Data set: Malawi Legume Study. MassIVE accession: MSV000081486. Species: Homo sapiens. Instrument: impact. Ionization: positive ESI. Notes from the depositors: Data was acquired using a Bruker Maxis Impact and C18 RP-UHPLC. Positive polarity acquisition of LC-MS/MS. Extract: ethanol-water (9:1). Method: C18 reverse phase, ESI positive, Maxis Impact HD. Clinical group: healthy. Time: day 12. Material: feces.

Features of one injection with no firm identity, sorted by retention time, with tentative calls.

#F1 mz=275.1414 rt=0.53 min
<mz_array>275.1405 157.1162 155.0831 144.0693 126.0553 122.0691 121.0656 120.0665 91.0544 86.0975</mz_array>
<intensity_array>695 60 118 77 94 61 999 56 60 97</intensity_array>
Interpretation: Small ions: 121.0656 C8H9O+, 91.0544 C7H7+, 86.0975 C5H12N+. Tentative formulas, best first: C15H19N2O3+ 0.16; C12H23N2O3S+ 0.16. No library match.

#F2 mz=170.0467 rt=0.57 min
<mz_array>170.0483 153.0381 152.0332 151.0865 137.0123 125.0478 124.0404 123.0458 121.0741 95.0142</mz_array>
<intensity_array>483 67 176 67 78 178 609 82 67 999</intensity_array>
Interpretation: Losses from the precursor: CH2O2 to 124.0404, C2H5NO2 to 95.0142. Small ions: 124.0404 C6H6NO2+. No formula scored well. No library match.

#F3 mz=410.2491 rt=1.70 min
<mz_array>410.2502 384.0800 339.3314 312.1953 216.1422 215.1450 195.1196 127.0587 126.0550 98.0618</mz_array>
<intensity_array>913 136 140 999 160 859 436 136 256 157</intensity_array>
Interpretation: No formula scored well. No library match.

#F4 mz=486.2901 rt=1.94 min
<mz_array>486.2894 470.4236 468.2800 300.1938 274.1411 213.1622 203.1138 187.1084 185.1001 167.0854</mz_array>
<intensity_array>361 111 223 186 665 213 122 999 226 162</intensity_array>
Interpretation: Losses from the precursor: H2O to 468.2800. No formula scored well. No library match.

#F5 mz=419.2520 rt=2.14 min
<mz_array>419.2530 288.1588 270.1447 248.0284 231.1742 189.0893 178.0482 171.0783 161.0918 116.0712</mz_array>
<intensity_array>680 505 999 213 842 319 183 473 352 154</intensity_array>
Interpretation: Small ions: 116.0712 C5H10NO2+. No formula scored well. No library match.

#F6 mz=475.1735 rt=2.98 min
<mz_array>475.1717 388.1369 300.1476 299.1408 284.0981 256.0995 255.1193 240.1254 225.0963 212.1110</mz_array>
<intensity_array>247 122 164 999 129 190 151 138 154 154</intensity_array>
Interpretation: Losses from the precursor: C6H8O6 to 299.1408. No formula scored well. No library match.

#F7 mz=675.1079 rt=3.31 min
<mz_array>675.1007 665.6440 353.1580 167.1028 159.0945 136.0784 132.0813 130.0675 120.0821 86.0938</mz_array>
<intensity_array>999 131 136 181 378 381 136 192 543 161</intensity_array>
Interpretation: Small ions: 132.0813 C9H10N+, 120.0821 C8H10N+. Often a marker: 120.0821 (phenylalanine immonium); isomers are possible. No formula scored well. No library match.

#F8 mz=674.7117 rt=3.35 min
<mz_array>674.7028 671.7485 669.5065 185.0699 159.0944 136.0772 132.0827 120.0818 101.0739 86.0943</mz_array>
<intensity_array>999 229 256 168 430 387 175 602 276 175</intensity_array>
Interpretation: Small ions: 120.0818 C8H10N+. Often a marker: 120.0818 (phenylalanine immonium); isomers are possible. No formula scored well. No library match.
